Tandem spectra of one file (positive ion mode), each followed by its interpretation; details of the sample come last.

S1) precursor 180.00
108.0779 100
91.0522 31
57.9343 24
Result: Likely inorganic or metal-containing ion. A better scan would help confirm this. tR 13.5 min.

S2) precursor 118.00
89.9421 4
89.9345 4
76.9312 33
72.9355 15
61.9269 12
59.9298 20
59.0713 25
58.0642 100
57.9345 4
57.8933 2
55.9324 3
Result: Likely inorganic or metal-containing ion. A better scan would help confirm this. tR 13.6 min.

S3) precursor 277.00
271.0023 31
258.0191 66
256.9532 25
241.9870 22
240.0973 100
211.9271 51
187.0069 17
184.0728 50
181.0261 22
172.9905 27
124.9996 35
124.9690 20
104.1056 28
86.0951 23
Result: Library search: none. Formula: undetermined. tR 13.7 min.

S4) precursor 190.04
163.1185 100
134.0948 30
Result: Likely inorganic or metal-containing ion. A better scan would help confirm this. tR 13.4 min.

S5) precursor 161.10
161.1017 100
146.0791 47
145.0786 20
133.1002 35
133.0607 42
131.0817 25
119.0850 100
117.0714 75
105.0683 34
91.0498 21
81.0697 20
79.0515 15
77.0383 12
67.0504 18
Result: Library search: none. Formula: undetermined. tR 13.7 min.

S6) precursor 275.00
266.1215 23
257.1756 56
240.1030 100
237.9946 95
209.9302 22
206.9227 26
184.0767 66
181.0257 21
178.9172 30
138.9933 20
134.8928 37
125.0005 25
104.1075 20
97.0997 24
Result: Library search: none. Formula: undetermined. tR 13.7 min.

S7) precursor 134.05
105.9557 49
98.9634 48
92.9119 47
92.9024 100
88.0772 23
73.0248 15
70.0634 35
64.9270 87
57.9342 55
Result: Likely inorganic or metal-containing ion. tR 13.6 min.

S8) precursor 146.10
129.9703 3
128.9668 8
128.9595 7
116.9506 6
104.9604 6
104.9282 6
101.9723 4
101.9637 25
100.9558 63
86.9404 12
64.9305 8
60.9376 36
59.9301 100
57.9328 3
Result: Likely inorganic or metal-containing ion. tR 13.7 min.

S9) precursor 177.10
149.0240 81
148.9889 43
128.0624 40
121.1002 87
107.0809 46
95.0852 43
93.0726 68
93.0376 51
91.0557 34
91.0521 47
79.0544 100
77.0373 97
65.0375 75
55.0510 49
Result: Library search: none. Formula: undetermined. Low-mass fragments fit 95.0852 C7H11+, 79.0544 C6H7+. tR 13.8 min.

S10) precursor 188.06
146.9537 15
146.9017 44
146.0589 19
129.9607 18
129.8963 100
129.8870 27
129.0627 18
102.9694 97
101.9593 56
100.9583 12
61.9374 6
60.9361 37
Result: Likely inorganic or metal-containing ion. tR 13.4 min.

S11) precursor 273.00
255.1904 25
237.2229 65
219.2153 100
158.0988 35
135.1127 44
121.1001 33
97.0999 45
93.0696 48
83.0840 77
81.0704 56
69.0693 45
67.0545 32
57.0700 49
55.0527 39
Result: Likely inorganic or metal-containing ion. A better scan would help confirm this. tR 13.7 min.

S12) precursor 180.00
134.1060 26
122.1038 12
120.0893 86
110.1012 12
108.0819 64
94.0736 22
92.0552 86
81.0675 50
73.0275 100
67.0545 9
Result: Likely inorganic or metal-containing ion. A better scan would help confirm this. tR 13.7 min.

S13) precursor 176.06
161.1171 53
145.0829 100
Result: Likely inorganic or metal-containing ion. A better scan would help confirm this. tR 13.8 min.

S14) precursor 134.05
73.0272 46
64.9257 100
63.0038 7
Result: Likely inorganic or metal-containing ion. A better scan would help confirm this. tR 13.8 min.

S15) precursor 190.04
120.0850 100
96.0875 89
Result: Likely inorganic or metal-containing ion. A better scan would help confirm this. tR 13.4 min.

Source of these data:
Species: Mus musculus
Instrument: ABI Sciex 5600 TripleTOF
Treatment: none (chow diet)
Material: serum
Genotype: Ahr knockout (Ahr-/-)
This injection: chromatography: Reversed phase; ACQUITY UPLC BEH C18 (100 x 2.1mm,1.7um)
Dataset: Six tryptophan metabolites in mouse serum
